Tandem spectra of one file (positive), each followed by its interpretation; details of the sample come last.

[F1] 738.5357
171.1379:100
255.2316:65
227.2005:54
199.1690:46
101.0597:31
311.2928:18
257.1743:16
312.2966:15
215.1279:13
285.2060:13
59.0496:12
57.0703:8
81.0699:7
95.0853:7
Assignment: Ion formula probably C38H76NO12+. Confidence 0.51. Eluted at 8.9 min.
Peak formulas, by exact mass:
  285.2060 C16H29O4+
  257.1743 C14H25O4+
  255.2316 C16H31O2+
  227.2005 C14H27O2+
  215.1279 C11H19O4+
  199.1690 C12H23O2+
  171.1379 C10H19O2+
  101.0597 C5H9O2+
  95.0853 C7H11+
  81.0699 C6H9+
  59.0496 C3H7O+
  57.0703 C4H9+

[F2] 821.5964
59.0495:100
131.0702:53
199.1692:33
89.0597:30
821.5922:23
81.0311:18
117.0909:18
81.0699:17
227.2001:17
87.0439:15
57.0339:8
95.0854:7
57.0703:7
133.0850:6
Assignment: Ion C42H86NaO13+, likely [M+Na]+ of C42H86O13; structure open. Another ion of the same compound would help confirm this. Confidence 0.71. Eluted at 8.8 min.
Peak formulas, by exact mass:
  821.5922 C42H86NaO13+ precursor
  227.2001 C14H27O2+
  199.1692 C12H23O2+
  131.0702 C6H11O3+
  117.0909 C6H13O2+
  95.0854 C7H11+
  89.0597 C4H9O2+
  87.0439 C4H7O2+
  81.0699 C6H9+
  81.0311 C3H6NaO+
  59.0495 C3H7O+
  57.0703 C4H9+
  57.0339 C3H5O+

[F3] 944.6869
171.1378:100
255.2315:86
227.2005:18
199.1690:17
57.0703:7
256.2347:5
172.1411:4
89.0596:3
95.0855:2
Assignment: Ion C48H98NO16+, likely [M+NH4]+ of C48H94O16; structure open. Confidence 0.87. Eluted at 8.8 min.
Ranked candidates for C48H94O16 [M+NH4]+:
  CCCCCCCCCCCCCC(=O)OCCOCCOCCOCCOCCOCCOCCOCCOCCOCCOCCOCCOCCOC(=O)CCCCCCC (in silico) 11%
  CCCCCCCCCCCC(=O)OCCOCCOCCOCCOCCOCCOCCOCCOCCOCCOCCOCCOCCOC(=O)CCCCCCCCC (in silico) 10%
  other 79%
Peak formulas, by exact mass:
  255.2315 C16H31O2+
  227.2005 C14H27O2+
  199.1690 C12H23O2+
  171.1378 C10H19O2+
  57.0703 C4H9+

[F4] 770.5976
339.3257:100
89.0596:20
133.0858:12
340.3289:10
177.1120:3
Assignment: Ion C40H84NO12+, likely [M+NH4]+ of C40H80O12; structure open. Confidence 0.85. Eluted at 9.0 min.
Ranked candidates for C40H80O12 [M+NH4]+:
  CCCCCCCCCCCCCCCCCCCC(=O)OCCOCCOCCOCCOCCOCCOCCOCCOCCOCCO (in silico) 14%
  CCCCCCCCC=CCCCCCCCCOCCOCCOCCOCCOCCOCCOCCOCCOCCOCCOCCO (in silico) 3%
  other 83%
Peak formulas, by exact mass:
  339.3257 C22H43O2+
  89.0596 C4H9O2+

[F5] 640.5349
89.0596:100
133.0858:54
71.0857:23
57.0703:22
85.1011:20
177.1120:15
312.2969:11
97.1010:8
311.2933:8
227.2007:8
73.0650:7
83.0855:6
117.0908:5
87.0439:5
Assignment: [M+NH4]+ of C34H70O9; a weak lead is CCCCCCCCCCCCCCCCCCOCCOCCOCCOCCOCCOCCOCCOCCO or something close to it. Class: Organooxygen compounds. Confidence 0.61. Eluted at 8.9 min.
Ranked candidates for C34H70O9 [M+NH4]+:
  CCCCCCCCCCCCCCCCCCOCCOCCOCCOCCOCCOCCOCCOCCO 61%
  other 39%
Peak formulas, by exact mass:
  227.2007 C14H27O2+
  117.0908 C6H13O2+
  97.1010 C7H13+
  87.0439 C4H7O2+
  85.1011 C6H13+
  83.0855 C6H11+
  73.0650 C4H9O+
  71.0857 C5H11+
  57.0703 C4H9+

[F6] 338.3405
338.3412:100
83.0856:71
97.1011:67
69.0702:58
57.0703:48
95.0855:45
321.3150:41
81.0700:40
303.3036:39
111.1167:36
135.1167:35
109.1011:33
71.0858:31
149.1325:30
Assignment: Ion C22H44NO+, likely [M+H]+ of C22H43NO; structure open. Class: Fatty Acyls. Confidence 0.95. Eluted at 8.9 min.
Peak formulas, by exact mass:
  338.3412 C22H44NO+ precursor
  321.3150 C22H41O+ (loss of NH3)
  303.3036 C22H39+ (loss of H2O + NH3)
  149.1325 C11H17+
  135.1167 C10H15+
  111.1167 C8H15+
  109.1011 C8H13+
  97.1011 C7H13+
  95.0855 C7H11+
  83.0856 C6H11+
  81.0700 C6H9+
  71.0858 C5H11+
  69.0702 C5H9+
  57.0703 C4H9+

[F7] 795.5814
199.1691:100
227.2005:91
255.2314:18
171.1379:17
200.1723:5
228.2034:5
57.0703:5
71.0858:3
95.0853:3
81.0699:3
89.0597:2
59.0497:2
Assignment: [M+H]+ of C42H82O13; a weak lead is CCCCCCCCCCCC(=O)OCCOCCOCCOCCOCCOCCOCCOCCOCCOCCOC(=O)CCCCCCCCC or something close to it. Confidence 0.68. Eluted at 8.9 min.
Ranked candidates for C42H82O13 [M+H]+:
  CCCCCCCCCCCC(=O)OCCOCCOCCOCCOCCOCCOCCOCCOCCOCCOC(=O)CCCCCCCCC 68%
  other 32%
Peak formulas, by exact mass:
  255.2314 C16H31O2+
  227.2005 C14H27O2+
  199.1691 C12H23O2+
  171.1379 C10H19O2+
  57.0703 C4H9+

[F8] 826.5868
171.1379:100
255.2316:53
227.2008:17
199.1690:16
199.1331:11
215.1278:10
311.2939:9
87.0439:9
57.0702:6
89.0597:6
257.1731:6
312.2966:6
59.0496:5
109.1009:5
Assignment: By mass alone: 171.1379 C10H19O2+, 89.0597 C4H9O2+, 87.0439 C4H7O2+, 57.0702 C4H9+. Eluted at 8.8 min.

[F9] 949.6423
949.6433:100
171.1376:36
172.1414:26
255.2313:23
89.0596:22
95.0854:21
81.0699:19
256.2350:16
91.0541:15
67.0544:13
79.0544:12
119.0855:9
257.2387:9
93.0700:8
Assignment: Ion C48H94NaO16+, likely [M+Na]+ of C48H94O16; structure open. Another ion of the same compound would help confirm this. Confidence 0.82. Eluted at 8.8 min.
Peak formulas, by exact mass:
  949.6433 C48H94NaO16+ precursor
  255.2313 C16H31O2+
  171.1376 C10H19O2+
  119.0855 C9H11+
  95.0854 C7H11+
  93.0700 C7H9+
  91.0541 C7H7+
  89.0596 C4H9O2+
  81.0699 C6H9+
  79.0544 C6H7+
  67.0544 C5H7+

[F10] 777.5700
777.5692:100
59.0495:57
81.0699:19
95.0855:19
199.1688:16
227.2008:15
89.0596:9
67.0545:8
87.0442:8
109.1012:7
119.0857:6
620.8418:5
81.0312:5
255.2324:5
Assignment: Ion C40H82NaO12+, likely [M+Na]+ of C40H82O12; structure open. Another ion of the same compound would help confirm this. Confidence 0.72. Eluted at 8.8 min.
Peak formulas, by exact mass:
  777.5692 C40H82NaO12+ precursor
  255.2324 C16H31O2+
  227.2008 C14H27O2+
  199.1688 C12H23O2+
  119.0857 C9H11+
  109.1012 C8H13+
  95.0855 C7H11+
  89.0596 C4H9O2+
  87.0442 C4H7O2+
  81.0699 C6H9+
  81.0312 C3H6NaO+
  67.0545 C5H7+
  59.0495 C3H7O+

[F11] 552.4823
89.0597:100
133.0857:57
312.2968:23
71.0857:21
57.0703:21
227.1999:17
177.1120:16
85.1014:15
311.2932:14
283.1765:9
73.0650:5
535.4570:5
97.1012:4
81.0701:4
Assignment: [M+NH4]+ of C30H62O7; a weak lead is CCCCCCCCCCCCCCCCCCOCCOCCOCCOCCOCCOCCO or something close to it. Class: Organooxygen compounds. Confidence 0.65. Eluted at 9.0 min.
Ranked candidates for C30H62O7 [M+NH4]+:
  CCCCCCCCCCCCCCCCCCOCCOCCOCCOCCOCCOCCO 65%
  other 35%
Peak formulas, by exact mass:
  535.4570 C30H63O7+ (loss of NH3)
  227.1999 C14H27O2+
  97.1012 C7H13+
  85.1014 C6H13+
  73.0650 C4H9O+
  71.0857 C5H11+
  57.0703 C4H9+

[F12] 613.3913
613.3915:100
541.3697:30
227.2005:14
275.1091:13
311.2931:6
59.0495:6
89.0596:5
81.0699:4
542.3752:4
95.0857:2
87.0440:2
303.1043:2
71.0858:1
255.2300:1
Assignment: Ion C31H58NaO10+, likely [M+Na]+ of C31H58O10; structure open. Confidence 0.74. Eluted at 8.8 min.
Peak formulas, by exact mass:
  613.3915 C31H58NaO10+ precursor
  541.3697 C28H54NaO8+ (loss of C3H4O2)
  303.1043 C11H20NaO8+
  275.1091 C10H20NaO7+
  227.2005 C14H27O2+
  95.0857 C7H11+
  89.0596 C4H9O2+
  87.0440 C4H7O2+
  81.0699 C6H9+
  71.0858 C5H11+
  59.0495 C3H7O+

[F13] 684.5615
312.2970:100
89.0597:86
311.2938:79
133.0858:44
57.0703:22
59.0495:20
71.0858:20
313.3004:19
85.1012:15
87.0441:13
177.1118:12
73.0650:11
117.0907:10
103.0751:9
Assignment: Composition C36H78NO10+; not identified further. Class: Organooxygen compounds. Confidence 0.99. Eluted at 8.9 min.
Peak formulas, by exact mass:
  311.2938 C20H39O2+
  117.0907 C6H13O2+
  103.0751 C5H11O2+
  87.0441 C4H7O2+
  85.1012 C6H13+
  73.0650 C4H9O+
  71.0858 C5H11+
  59.0495 C3H7O+
  57.0703 C4H9+

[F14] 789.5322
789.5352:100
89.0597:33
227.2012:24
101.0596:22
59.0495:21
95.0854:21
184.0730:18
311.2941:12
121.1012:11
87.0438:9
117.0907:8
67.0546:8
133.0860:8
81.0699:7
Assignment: By mass alone: 121.1012 C9H13+, 117.0907 C6H13O2+, 101.0596 C5H9O2+, 95.0854 C7H11+, 89.0597 C4H9O2+, 87.0438 C4H7O2+, 81.0699 C6H9+, 67.0546 C5H7+, 59.0495 C3H7O+. Commonly read as 89.0597 (polyethylene glycol unit), though other structures fit. Eluted at 8.8 min.

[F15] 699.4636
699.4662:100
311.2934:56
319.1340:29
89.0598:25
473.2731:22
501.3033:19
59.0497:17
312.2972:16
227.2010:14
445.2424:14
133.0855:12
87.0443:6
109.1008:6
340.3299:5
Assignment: By mass alone: 109.1008 C8H13+, 89.0598 C4H9O2+, 87.0443 C4H7O2+. Commonly read as 89.0598 (polyethylene glycol unit), though other structures fit. Eluted at 8.9 min.

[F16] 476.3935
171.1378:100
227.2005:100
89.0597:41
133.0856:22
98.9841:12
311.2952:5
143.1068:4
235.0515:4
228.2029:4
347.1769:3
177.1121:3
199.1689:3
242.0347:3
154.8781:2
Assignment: [M+NH4]+ of C26H50O6; a weak lead is 2-[2-(2-octanoyloxyethoxy)ethoxy]ethyl dodecanoate, CCCCCCCCCCCC(=O)OCCOCCOCCOC(=O)CCCCCCC or something close to it. Class: Fatty Acyls. Confidence 0.56. Eluted at 8.9 min.
Ranked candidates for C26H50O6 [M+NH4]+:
  2-[2-(2-octanoyloxyethoxy)ethoxy]ethyl dodecanoate, CCCCCCCCCCCC(=O)OCCOCCOCCOC(=O)CCCCCCC 56%
  2-[2-[2-(2-ethylhexanoyloxy)ethoxy]ethoxy]ethyl dodecanoate, CCCCCCCCCCCC(=O)OCCOCCOCCOC(=O)C(CC)CCCC 7%
  other 37%
Peak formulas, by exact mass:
  311.2952 C20H39O2+
  227.2005 C14H27O2+
  171.1378 C10H19O2+
  143.1068 C8H15O2+

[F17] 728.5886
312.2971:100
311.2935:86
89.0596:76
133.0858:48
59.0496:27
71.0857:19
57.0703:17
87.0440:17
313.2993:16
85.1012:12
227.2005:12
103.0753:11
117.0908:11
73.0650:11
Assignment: Ion formula probably C38H82NO11+. Class: Organooxygen compounds. Confidence 0.89. Eluted at 8.9 min.
Peak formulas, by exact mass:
  311.2935 C20H39O2+
  227.2005 C14H27O2+
  117.0908 C6H13O2+
  103.0753 C5H11O2+
  87.0440 C4H7O2+
  85.1012 C6H13+
  73.0650 C4H9O+
  71.0857 C5H11+
  59.0496 C3H7O+
  57.0703 C4H9+

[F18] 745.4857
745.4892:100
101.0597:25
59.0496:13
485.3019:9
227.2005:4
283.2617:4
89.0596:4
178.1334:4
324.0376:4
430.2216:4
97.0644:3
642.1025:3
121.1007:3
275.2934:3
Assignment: Ion C38H74KO11+, likely [M+K]+ of C38H74O11; structure open. Class: Glycerolipids. Another ion of the same compound would help confirm this. Confidence 0.88. Eluted at 9.0 min.
Peak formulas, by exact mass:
  745.4892 C38H74KO11+ precursor
  227.2005 C14H27O2+
  121.1007 C9H13+
  101.0597 C5H9O2+
  97.0644 C6H9O+
  59.0496 C3H7O+

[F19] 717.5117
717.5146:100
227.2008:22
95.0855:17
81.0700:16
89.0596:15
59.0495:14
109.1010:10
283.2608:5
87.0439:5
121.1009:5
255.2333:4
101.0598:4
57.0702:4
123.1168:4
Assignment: [M+Na]+ of C37H74O11; a weak lead is CCCCCCCCCCCCCCCCCC(=O)OCCOCCOCCOCCOCCOCCOCCOCCOCCOC or something close to it. Another ion of the same compound would help confirm this. Confidence 0.58. Eluted at 8.9 min.
Peak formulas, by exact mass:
  717.5146 C37H74NaO11+ precursor
  227.2008 C14H27O2+
  123.1168 C9H15+
  121.1009 C9H13+
  109.1010 C8H13+
  101.0598 C5H9O2+
  95.0855 C7H11+
  87.0439 C4H7O2+
  81.0700 C6H9+
  59.0495 C3H7O+
  57.0702 C4H9+

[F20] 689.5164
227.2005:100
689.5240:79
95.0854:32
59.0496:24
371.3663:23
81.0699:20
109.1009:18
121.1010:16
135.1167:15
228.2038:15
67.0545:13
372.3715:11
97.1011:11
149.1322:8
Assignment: By mass alone: 149.1322 C11H17+, 135.1167 C10H15+, 121.1010 C9H13+, 109.1009 C8H13+, 97.1011 C7H13+, 95.0854 C7H11+, 81.0699 C6H9+, 67.0545 C5H7+, 59.0496 C3H7O+. Candidate ion formulas, none certain: C42H73O5S+ 0.08. Eluted at 8.9 min.

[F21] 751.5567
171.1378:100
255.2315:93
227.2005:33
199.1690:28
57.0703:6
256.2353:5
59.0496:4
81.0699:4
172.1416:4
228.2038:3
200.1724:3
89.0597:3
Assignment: Ion formula probably C40H79O12+. Confidence 0.50. Eluted at 8.9 min.
Ranked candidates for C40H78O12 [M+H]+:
  CCCCCCCCCCCCCC(=O)OCCOCCOCCOCCOCCOCCOCCOCCOCCOC(=O)CCCCCCC (in silico) 23%
  other 77%
Peak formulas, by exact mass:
  255.2315 C16H31O2+
  227.2005 C14H27O2+
  199.1690 C12H23O2+
  171.1378 C10H19O2+
  57.0703 C4H9+

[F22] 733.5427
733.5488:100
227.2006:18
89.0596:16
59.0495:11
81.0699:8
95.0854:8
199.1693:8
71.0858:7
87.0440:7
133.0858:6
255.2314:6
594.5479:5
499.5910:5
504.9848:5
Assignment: By mass alone: 95.0854 C7H11+, 89.0596 C4H9O2+, 87.0440 C4H7O2+, 81.0699 C6H9+, 71.0858 C5H11+, 59.0495 C3H7O+. Commonly read as 89.0596 (polyethylene glycol unit), though other structures fit. Eluted at 8.9 min.

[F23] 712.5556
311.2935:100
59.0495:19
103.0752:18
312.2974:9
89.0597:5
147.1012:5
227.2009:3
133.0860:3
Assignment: [M+NH4]+ of C37H74O11; a weak lead is CCCCCCCCCCCCCCCCCC(=O)OCCOCCOCCOCCOCCOCCOCCOCCOCCOC or something close to it. Class: Fatty Acyls. Confidence 0.63. Eluted at 8.9 min.
Ranked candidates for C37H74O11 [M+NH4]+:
  CCCCCCCCCCCCCCCCCC(=O)OCCOCCOCCOCCOCCOCCOCCOCCOCCOC 63%
  other 37%
Peak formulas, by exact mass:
  311.2935 C20H39O2+
  147.1012 C7H15O3+
  103.0752 C5H11O2+
  59.0495 C3H7O+

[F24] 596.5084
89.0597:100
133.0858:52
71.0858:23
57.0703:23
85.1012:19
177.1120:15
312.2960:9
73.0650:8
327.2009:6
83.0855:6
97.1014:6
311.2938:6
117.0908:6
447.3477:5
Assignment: [M+NH4]+ of C32H66O8; a weak lead is CCCCCCCCCCCCCCCCCCOCCOCCOCCOCCOCCOCCOCCO or something close to it. Class: Organooxygen compounds. Confidence 0.51. Eluted at 8.9 min.
Ranked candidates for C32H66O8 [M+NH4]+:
  CCCCCCCCCCCCCCCCCCOCCOCCOCCOCCOCCOCCOCCO 51%
  other 49%
Peak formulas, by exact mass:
  327.2009 C14H31O8+
  311.2938 C20H39O2+
  117.0908 C6H13O2+
  97.1014 C7H13+
  85.1012 C6H13+
  83.0855 C6H11+
  73.0650 C4H9O+
  71.0858 C5H11+
  57.0703 C4H9+

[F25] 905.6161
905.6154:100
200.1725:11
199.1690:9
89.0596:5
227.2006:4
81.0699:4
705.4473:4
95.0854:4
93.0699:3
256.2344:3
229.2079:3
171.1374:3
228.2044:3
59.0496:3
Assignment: Ion formula probably C46H90NaO15+. Confidence 0.58. Eluted at 8.8 min.
Ranked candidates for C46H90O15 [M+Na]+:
  CCCCCCCCCCCC(=O)OCCOCCOCCOCCOCCOCCOCCOCCOCCOCCOCCOCCOC(=O)CCCCCCCCC 52%
  other 48%
Peak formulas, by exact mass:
  905.6154 C46H90NaO15+ precursor
  227.2006 C14H27O2+
  199.1690 C12H23O2+
  171.1374 C10H19O2+
  95.0854 C7H11+
  93.0699 C7H9+
  89.0596 C4H9O2+
  81.0699 C6H9+
  59.0496 C3H7O+

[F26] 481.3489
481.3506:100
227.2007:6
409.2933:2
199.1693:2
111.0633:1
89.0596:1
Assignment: [M+Na]+ of C26H50O6; a weak lead is 2-[2-(2-octanoyloxyethoxy)ethoxy]ethyl dodecanoate, CCCCCCCCCCCC(=O)OCCOCCOCCOC(=O)CCCCCCC or something close to it. Class: Fatty Acyls. Another ion of the same compound would help confirm this. Confidence 0.51. Eluted at 8.9 min.
Peak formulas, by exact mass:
  481.3506 C26H50NaO6+ precursor
  409.2933 C22H42NaO5+ (loss of C4H8O)
  227.2007 C14H27O2+
  199.1693 C12H23O2+

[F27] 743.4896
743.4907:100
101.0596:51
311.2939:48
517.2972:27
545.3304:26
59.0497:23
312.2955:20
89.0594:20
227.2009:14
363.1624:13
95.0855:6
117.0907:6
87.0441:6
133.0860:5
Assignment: By mass alone: 117.0907 C6H13O2+, 101.0596 C5H9O2+, 95.0855 C7H11+, 89.0594 C4H9O2+, 87.0441 C4H7O2+. Commonly read as 89.0594 (polyethylene glycol unit), though other structures fit. Eluted at 8.9 min.

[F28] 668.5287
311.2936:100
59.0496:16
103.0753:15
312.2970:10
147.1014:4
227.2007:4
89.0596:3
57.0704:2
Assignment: [M+NH4]+ of C35H70O10; probably CCCCCCCCCCCCCCCCCC(=O)OCCOCCOCCOCCOCCOCCOCCOCCOC or a near isomer. Confidence 0.70. Eluted at 8.9 min.
Ranked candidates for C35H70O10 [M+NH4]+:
  CCCCCCCCCCCCCCCCCC(=O)OCCOCCOCCOCCOCCOCCOCCOCCOC 70%
  other 30%
Peak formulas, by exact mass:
  311.2936 C20H39O2+
  227.2007 C14H27O2+
  147.1014 C7H15O3+
  103.0753 C5H11O2+
  59.0496 C3H7O+

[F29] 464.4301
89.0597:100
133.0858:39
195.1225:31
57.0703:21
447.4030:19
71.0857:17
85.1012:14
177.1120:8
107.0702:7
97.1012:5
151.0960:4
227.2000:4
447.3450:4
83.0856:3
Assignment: [M+NH4]+ of C26H54O5; a weak lead is 2-[2-[2-(2-octadecoxyethoxy)ethoxy]ethoxy]ethanol, CCCCCCCCCCCCCCCCCCOCCOCCOCCOCCO or something close to it. Class: Organooxygen compounds. Confidence 0.68. Eluted at 9.0 min.
Ranked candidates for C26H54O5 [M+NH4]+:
  2-[2-[2-(2-octadecoxyethoxy)ethoxy]ethoxy]ethanol, CCCCCCCCCCCCCCCCCCOCCOCCOCCOCCO 68%
  other 32%
Peak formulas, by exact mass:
  447.4030 C26H55O5+ (loss of NH3)
  195.1225 C8H19O5+
  151.0960 C6H15O4+
  107.0702 C4H11O3+
  97.1012 C7H13+
  85.1012 C6H13+
  71.0857 C5H11+
  57.0703 C4H9+

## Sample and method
Organism or sample type: Homo sapiens
Instrument: Q Exactive
Study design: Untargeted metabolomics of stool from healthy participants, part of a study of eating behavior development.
This injection: method: C18 RP-UHPLC, Q Exactive, positive mode; extract: ethanol-water (9:1); clinical group: healthy; material: stool
Data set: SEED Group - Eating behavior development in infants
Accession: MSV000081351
